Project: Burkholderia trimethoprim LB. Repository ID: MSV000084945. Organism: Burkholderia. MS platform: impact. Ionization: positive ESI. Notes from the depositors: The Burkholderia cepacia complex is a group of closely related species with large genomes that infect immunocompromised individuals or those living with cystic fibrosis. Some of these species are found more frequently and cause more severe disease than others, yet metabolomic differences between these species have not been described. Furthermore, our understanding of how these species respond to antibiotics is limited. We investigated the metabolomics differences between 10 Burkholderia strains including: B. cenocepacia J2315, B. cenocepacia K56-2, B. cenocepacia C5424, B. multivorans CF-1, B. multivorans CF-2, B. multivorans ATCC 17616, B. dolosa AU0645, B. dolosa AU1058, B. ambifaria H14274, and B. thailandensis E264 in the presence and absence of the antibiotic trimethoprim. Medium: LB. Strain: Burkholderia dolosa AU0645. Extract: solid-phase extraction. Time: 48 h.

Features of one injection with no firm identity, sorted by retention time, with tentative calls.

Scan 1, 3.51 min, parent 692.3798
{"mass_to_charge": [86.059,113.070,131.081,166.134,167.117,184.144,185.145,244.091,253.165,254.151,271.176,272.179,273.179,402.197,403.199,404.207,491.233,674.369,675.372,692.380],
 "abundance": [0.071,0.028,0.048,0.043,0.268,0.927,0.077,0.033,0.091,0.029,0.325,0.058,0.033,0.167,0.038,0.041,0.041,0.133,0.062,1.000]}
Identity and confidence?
Neutral losses: H2O to 674.369. By mass alone: 167.117 C9H15N2O+, 131.081 C5H11N2O2+, 86.059 C4H8NO+.

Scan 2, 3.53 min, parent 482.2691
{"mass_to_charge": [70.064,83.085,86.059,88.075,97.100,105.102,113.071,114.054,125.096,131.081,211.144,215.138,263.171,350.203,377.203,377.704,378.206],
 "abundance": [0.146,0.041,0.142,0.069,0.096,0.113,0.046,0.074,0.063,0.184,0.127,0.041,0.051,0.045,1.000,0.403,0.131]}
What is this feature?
By mass alone: 131.081 C5H11N2O2+, 125.096 C8H13O+, 114.054 C5H8NO2+, 105.102 C4H13N2O+, 97.100 C7H13+, 88.075 C4H10NO+, 86.059 C4H8NO+, 70.064 C4H8N+.

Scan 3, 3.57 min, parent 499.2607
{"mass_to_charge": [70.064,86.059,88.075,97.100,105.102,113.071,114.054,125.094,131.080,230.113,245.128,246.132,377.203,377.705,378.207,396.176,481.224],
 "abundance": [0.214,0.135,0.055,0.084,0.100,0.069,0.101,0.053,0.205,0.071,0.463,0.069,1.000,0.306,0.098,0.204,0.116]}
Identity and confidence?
By mass alone: 131.080 C5H11N2O2+, 114.054 C5H8NO2+, 113.071 C5H9N2O+, 105.102 C4H13N2O+, 97.100 C7H13+, 88.075 C4H10NO+, 86.059 C4H8NO+, 70.064 C4H8N+. Possible markers: 70.064 (proline immonium).

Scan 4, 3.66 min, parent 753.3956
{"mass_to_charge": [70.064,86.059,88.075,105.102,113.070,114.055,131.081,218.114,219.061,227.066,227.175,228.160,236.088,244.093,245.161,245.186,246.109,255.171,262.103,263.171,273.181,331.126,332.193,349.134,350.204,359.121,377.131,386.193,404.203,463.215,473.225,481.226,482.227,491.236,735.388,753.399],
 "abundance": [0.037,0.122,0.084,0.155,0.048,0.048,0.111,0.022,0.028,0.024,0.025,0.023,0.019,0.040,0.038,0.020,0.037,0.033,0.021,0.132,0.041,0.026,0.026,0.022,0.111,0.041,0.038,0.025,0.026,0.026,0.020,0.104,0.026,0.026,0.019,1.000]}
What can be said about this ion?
Neutral losses: H2O to 735.388. By mass alone: 131.081 C5H11N2O2+, 114.055 C5H8NO2+, 113.070 C5H9N2O+, 105.102 C4H13N2O+, 88.075 C4H10NO+, 86.059 C4H8NO+, 70.064 C4H8N+. Possible markers: 70.064 (proline immonium).

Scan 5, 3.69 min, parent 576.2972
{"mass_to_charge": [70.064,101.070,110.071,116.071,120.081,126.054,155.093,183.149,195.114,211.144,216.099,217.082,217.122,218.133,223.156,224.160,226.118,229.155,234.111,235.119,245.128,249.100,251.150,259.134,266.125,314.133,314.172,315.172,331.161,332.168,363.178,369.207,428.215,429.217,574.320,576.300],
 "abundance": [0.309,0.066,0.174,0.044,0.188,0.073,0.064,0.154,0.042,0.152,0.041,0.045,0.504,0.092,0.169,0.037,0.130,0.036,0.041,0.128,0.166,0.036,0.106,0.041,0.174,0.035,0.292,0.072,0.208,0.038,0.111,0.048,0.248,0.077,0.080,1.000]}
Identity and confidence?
By mass alone: 126.054 C6H8NO2+, 116.071 C5H10NO2+, 101.070 C4H9N2O+, 70.064 C4H8N+. Possible markers: 70.064 (proline immonium).

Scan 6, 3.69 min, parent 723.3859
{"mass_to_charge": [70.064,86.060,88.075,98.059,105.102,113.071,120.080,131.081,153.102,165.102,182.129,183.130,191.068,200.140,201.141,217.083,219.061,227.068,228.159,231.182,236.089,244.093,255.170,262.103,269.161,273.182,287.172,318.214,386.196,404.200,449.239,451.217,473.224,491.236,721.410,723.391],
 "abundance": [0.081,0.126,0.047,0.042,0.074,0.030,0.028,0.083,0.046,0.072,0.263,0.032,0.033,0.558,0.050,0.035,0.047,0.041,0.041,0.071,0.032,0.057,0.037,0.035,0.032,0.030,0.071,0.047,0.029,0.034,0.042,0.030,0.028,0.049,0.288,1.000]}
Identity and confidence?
By mass alone: 153.102 C8H13N2O+, 113.071 C5H9N2O+, 105.102 C4H13N2O+, 88.075 C4H10NO+, 86.060 C4H8NO+, 70.064 C4H8N+.

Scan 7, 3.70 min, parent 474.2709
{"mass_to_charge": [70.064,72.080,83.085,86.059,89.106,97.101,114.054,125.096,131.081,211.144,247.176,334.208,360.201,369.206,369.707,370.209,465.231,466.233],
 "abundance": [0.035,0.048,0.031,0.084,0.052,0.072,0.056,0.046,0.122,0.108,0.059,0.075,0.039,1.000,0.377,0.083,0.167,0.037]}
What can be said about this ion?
By mass alone: 131.081 C5H11N2O2+, 114.054 C5H8NO2+, 97.101 C7H13+, 89.106 C4H13N2+, 86.059 C4H8NO+.

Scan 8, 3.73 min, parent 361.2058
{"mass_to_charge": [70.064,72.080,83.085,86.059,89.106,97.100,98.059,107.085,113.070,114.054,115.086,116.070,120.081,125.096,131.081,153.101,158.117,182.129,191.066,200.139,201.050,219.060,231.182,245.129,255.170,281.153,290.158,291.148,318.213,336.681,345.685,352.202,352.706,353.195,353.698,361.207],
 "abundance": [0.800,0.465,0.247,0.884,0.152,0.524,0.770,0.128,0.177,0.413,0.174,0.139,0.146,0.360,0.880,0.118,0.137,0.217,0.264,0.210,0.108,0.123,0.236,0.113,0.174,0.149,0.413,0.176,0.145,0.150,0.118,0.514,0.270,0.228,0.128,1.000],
 "annotation": ["C4H8N+","C4H10N+","C6H11+","C4H8NO+","C4H13N2+","C7H13+","C5H8NO+","C8H11+","C5H9N2O+","C5H8NO2+","C5H11N2O+","C5H10NO2+","","C8H13O+","C5H11N2O2+","C8H13N2O+","C8H16NO2+","","C6H11N2O5+","C9H18N3O2+","C7H9N2O5+","C7H11N2O6+","","","","","C13H24NO6+ loss of C2H5N3","","","","","","","","","C15H29N4O6+ (precursor)"]}
Annotation?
Tentative composition C15H29N4O6+. The call may need more than this one scan.

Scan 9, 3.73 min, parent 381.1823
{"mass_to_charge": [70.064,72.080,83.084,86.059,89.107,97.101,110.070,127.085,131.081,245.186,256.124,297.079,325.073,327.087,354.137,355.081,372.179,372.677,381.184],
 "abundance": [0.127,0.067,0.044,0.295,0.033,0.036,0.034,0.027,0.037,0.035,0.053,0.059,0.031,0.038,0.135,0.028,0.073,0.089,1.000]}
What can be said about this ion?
By mass alone: 110.070 C5H8N3+, 97.101 C7H13+, 89.107 C4H13N2+, 86.059 C4H8NO+, 72.080 C4H10N+, 70.064 C4H8N+. Possible markers: 70.064 (proline immonium).

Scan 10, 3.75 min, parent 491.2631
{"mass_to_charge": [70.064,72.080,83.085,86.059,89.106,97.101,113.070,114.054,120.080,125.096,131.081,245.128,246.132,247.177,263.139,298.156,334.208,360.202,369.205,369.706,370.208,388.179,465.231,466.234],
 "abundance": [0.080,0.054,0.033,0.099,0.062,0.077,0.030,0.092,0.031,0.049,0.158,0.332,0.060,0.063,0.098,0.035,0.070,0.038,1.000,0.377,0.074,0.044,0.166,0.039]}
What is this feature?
By mass alone: 131.081 C5H11N2O2+, 114.054 C5H8NO2+, 97.101 C7H13+, 89.106 C4H13N2+, 86.059 C4H8NO+, 72.080 C4H10N+, 70.064 C4H8N+.

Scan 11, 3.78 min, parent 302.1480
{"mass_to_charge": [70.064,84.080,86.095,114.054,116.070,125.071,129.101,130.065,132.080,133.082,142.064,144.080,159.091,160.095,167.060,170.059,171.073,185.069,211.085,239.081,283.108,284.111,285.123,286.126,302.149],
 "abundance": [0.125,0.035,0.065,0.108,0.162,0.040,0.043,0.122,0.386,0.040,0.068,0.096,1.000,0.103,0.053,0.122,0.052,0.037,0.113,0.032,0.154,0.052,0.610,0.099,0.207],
 "annotation": ["C4H8N+","","C5H12N+","C5H8NO2+","C5H10NO2+","","C6H13N2O+","C9H8N+","C9H10N+","","C10H8N+","C10H10N+","C10H11N2+","","C11H7N2+","C11H8NO+","","","C13H11N2O+ loss of C3H9NO2","","","","C16H17N2O3+ loss of NH3","","C16H20N3O3+ (precursor)"]}
What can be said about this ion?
[M+H]+ of C16H19N3O3; probably trp-pro, NC(Cc1c[nH]c2ccccc12)C(=O)N1CCCC1C(=O)O or a near isomer. Likely class: Carboxylic acids and derivatives.
Candidates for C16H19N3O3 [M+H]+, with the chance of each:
0.85 trp-pro, NC(Cc1c[nH]c2ccccc12)C(=O)N1CCCC1C(=O)O
0.15 none of these

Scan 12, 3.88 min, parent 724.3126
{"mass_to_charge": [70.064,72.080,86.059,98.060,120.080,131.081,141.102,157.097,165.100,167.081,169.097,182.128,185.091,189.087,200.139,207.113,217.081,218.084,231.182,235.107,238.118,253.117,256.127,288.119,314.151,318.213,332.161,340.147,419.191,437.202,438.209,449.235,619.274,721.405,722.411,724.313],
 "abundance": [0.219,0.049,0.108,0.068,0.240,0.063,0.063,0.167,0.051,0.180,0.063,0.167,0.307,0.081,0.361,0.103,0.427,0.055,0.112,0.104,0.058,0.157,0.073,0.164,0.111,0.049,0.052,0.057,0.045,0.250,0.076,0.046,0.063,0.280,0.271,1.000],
 "annotation": ["C4H8N+","C4H10N+","C4H8NO+","C5H8NO+","","C5H11N2O2+","C7H13N2O+","C7H13N2O2+","C9H13N2O+","C8H11N2O2+","","C9H16N3O+","C8H13N2O3+","","C9H18N3O2+","C11H15N2O2+","","","","C12H15N2O3+","","","C11H18N3O4+","","","","","C15H22N3O6+","C20H27N4O6+","","","","","","","C31H46N7O13+ (precursor)"]}
Which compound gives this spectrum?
Ion C31H46N7O13+, likely [M+H]+ of C31H45N7O13; structure open.
Candidates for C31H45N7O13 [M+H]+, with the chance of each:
0.10 CC(NC(=O)C(CCC(=O)O)NC(=O)C(N)CO)C(=O)N1CCCC1C(=O)NC(CO)C(=O)NC(Cc1ccccc1)C(=O)NC(CO)C(=O)O (in silico)
0.90 none of these

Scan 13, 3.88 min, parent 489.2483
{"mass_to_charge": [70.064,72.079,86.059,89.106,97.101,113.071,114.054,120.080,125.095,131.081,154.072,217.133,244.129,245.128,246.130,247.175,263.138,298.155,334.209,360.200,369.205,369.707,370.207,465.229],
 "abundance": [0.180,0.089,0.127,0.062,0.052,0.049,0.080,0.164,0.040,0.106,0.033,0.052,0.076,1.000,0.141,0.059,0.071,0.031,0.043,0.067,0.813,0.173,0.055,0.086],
 "annotation": ["C4H8N+","","C4H8NO+","C4H13N2+","C7H13+","C5H9N2O+","C5H8NO2+","","C8H13O+","C5H11N2O2+","","C13H17N2O+","","C14H17N2O2+","","C10H23N4O3+","C14H19N2O3+","","","","","","",""]}
Which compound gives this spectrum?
Tentative composition C28H33N4O4+. This scan alone may not settle the call.

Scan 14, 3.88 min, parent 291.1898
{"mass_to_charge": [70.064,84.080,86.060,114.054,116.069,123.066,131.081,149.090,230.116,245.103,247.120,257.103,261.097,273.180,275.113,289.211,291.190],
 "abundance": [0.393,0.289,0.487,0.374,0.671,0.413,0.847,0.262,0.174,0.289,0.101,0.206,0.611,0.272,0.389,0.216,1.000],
 "annotation": ["C4H8N+","C5H10N+","C4H8NO+","C5H8NO2+","C5H10NO2+","","C5H11N2O2+","","","","","","","C13H25N2O4+ loss of H2O","","","C13H27N2O5+ (precursor)"]}
What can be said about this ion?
Ion C13H27N2O5+, likely [M+H]+ of C13H26N2O5; structure open.

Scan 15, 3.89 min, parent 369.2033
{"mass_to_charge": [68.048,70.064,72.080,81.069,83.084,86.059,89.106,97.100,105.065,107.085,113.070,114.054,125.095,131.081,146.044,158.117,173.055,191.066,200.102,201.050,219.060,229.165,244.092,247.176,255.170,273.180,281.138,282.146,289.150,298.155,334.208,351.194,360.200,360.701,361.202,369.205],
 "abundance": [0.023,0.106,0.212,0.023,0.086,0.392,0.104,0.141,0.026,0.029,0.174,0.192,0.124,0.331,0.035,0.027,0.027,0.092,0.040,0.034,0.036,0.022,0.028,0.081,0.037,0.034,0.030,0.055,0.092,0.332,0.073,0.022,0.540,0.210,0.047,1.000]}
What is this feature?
By mass alone: 158.117 C8H16NO2+, 131.081 C5H11N2O2+, 114.054 C5H8NO2+, 113.070 C5H9N2O+, 107.085 C8H11+, 97.100 C7H13+, 89.106 C4H13N2+, 86.059 C4H8NO+, 83.084 C6H11+, 72.080 C4H10N+, 70.064 C4H8N+. Possible markers: 70.064 (proline immonium).
